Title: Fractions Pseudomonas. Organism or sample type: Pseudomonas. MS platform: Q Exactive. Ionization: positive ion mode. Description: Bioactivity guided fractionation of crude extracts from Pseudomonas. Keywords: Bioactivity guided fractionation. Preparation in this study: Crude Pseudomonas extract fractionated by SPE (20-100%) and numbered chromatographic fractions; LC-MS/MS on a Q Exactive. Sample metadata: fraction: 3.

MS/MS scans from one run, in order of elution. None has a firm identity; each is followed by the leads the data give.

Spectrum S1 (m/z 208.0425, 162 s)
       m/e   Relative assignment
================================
   84.9598        792
   89.0055         36  C3H5OS+
  102.9702        138
  120.0443        792 C7H6NO+ (loss of C3H4OS)
  120.9808         47
  125.9862        129
  137.0054         38 C7H5OS+ (loss of C3H5NO)
  143.9967        259
  147.0437         17
  149.0597         27
  150.0370         29
  162.0077         24
  178.0320        723 C9H8NOS+ (loss of CH2O)
  190.0320        266 C10H8NOS+ (loss of H2O)
  208.0426       1000 C10H10NO2S+ precursor
Result: Likely formula C10H9NO2S ([M+H]+, ion C10H10NO2S+). Confidence 0.86.
Candidates for C10H9NO2S [M+H]+, with the chance of each: 2-(2-hydroxyphenyl)-4,5-dihydro-1,3-thiazole-4-carbaldehyde, O=CC1CSC(c2ccccc2O)=N1, p=12%; 2-[5-(hydroxymethyl)-1,3-thiazol-2-yl]phenol, OCc1cnc(-c2ccccc2O)s1, p=7%; something else, p=81%

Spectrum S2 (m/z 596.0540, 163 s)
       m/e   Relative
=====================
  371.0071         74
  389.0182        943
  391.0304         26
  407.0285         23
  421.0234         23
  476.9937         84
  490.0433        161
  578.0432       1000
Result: Losses from the precursor: H2O to 578.0432. Formula candidates: C15H24N3O18P2+ 0.20. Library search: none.

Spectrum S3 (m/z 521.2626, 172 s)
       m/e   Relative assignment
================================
   91.0895         24
  131.0858         41  C10H11+
  143.0855       1000  C11H11+
  194.0141         30
  208.0428         56
  209.1329        222  C16H17+
  217.0542         29
  227.1428        323 C16H19O+
  245.1532        445 C16H21O2+
  277.1141        879 C9H17N4O6+
  277.1430         53 C16H21O4+
  403.9239         34
  503.0908         40
Result: Likely formula C25H36N4O8 ([M+H]+, ion C25H37N4O8+). Confidence 0.79.

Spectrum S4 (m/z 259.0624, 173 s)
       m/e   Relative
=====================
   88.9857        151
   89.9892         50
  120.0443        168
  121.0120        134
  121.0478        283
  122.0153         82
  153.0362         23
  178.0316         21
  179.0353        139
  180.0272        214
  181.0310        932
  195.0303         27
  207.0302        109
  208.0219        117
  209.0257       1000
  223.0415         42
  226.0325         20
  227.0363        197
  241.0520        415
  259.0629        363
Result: Losses from the precursor: H2O to 241.0520, CH4O to 227.0363. Formula: undetermined. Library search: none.

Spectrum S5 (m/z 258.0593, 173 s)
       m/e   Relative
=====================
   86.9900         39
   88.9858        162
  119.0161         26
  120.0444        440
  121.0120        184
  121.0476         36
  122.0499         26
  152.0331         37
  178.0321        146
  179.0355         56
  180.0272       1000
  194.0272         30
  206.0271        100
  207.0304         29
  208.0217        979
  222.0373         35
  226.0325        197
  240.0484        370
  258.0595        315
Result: Losses from the precursor: H2O to 240.0484, CH4O to 226.0325. Formula candidates: C8H13NNaO7+ 0.31. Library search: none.

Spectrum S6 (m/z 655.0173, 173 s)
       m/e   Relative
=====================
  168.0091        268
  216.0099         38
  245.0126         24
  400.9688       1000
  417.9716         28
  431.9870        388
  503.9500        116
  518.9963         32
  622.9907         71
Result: Reads as inorganic or metal-containing ion. Confidence 0.80.

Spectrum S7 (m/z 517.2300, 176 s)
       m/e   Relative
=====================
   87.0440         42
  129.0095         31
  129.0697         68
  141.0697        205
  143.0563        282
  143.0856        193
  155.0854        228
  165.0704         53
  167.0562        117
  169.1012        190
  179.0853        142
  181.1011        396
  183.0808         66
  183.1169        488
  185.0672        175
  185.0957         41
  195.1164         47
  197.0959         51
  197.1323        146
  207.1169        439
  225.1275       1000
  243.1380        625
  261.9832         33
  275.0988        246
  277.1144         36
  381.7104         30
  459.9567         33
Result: Fragments with one fitting formula: 169.1012 C13H13+, 155.0854 C12H11+, 143.0856 C11H11+, 141.0697 C11H9+, 129.0697 C10H9+. Formula: undetermined. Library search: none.

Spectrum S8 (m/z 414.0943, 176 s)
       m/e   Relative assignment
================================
  105.0700         22
  116.9831         29
  120.0444         42  C7H6NO+
  136.0413         21
  137.0056        171  C7H5OS+
  140.0682         31
  143.8409         21
  147.1170         27
  161.0714         37
  173.0711       1000 C10H9N2O+
  178.0324         34
  190.0323        121 C10H8NOS+
  201.1023        157 C12H13N2O+
  207.0591         29
  208.0426        138 C10H10NO2S+
  224.0197        193 C10H10NOS2+
  236.0201        303 C11H10NOS2+
  247.0895        138 C13H15N2OS+
  294.0354        135 C12H12N3O2S2+
  294.0687         32
  369.0332        175
  385.0753         25
  396.0839        394 C20H18N3O2S2+ (loss of H2O)
  414.0939        945 C20H20N3O3S2+ precursor
Result: Ion formula probably C20H20N3O3S2+. Confidence 0.54.

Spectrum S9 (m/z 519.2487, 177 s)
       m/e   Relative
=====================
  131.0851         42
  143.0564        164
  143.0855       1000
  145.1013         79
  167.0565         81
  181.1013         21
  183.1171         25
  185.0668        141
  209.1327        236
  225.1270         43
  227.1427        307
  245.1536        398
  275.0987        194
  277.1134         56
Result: Fragments with one fitting formula: 145.1013 C11H13+, 143.0855 C11H11+. Formula: undetermined. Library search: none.

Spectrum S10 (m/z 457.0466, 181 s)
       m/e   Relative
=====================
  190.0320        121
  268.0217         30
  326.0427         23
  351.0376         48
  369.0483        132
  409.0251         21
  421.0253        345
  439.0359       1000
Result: Losses from the precursor: H2O to 439.0359, 2 H2O to 421.0253. Formula candidates: C22H14N2NaO6S+ 0.19; C18H18ClN2O8S+ 0.09. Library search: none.

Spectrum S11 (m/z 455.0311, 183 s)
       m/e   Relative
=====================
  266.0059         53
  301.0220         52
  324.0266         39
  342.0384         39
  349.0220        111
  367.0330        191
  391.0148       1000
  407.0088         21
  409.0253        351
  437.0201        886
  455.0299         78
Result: Losses from the precursor: H2O to 437.0201, CH2O2 to 409.0253, CH2O2 + H2O to 391.0148. Formula candidates: C18H16ClN2O8S+ 0.13. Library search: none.

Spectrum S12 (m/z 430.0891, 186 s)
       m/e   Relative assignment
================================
  112.0214        152  C5H6NS+
  128.9829         45  C5H5S2+
  137.0056        139  C7H5OS+
  146.0600         65  C9H8NO+
  155.9939         49 C6H6NS2+
  173.0710         23
  174.0551         47 C10H8NO2+
  178.0323         25
  190.0319         57 C10H8NOS+
  205.0431        474 C10H9N2OS+
  208.0427        228 C10H10NO2S+
  222.0047         23
  231.0586        140 C12H11N2OS+
  242.0510         25
  243.0585         26
  248.0183         22
  265.0473         40
  275.0301        226 C13H11N2OS2+
  276.0151         28
  336.0796        182 C18H14N3O2S+ (loss of C2H6O2S)
  361.0878         41
  378.0906         20
  394.0670        189 C20H16N3O2S2+ (loss of 2 H2O)
  412.0784       1000 C20H18N3O3S2+ (loss of H2O)
  430.0893        195 C20H20N3O4S2+ precursor
Result: Likely formula C20H19N3O4S2 ([M+H]+, ion C20H20N3O4S2+). Confidence 0.86.

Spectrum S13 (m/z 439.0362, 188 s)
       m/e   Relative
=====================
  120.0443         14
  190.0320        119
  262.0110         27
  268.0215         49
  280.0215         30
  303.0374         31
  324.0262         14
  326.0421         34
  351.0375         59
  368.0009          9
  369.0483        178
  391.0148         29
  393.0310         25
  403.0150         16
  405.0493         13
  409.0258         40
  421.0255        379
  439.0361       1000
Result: Losses from the precursor: H2O to 421.0255, CH2O to 409.0258. Formula candidates: C18H16ClN2O7S+ 0.32. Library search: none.

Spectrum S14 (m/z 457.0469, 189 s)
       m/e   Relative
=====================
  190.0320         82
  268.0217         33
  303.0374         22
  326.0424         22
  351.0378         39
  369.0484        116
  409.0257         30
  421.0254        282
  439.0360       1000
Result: Losses from the precursor: H2O to 439.0360, 2 H2O to 421.0254. Formula candidates: C22H14N2NaO6S+ 0.15; C18H18ClN2O8S+ 0.08. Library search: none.

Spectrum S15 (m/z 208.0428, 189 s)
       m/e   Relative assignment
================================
   84.9598        327
   89.0055         38  C3H5OS+
  102.9702         65
  120.0444        693 C7H6NO+ (loss of C3H4OS)
  120.9807         21
  125.9862         61
  137.0055         27
  143.9968        120
  150.0372         18
  178.0321        645 C9H8NOS+ (loss of CH2O)
  190.0320        231 C10H8NOS+ (loss of H2O)
  208.0426       1000 C10H10NO2S+ precursor
Result: Likely formula C10H9NO2S ([M+H]+, ion C10H10NO2S+). Confidence 0.86.
Candidates for C10H9NO2S [M+H]+, with the chance of each: 2-(2-hydroxyphenyl)-4,5-dihydro-1,3-thiazole-4-carbaldehyde, O=CC1CSC(c2ccccc2O)=N1, p=6%; 2-[5-(hydroxymethyl)-1,3-thiazol-2-yl]phenol, OCc1cnc(-c2ccccc2O)s1, p=6%; something else, p=88%
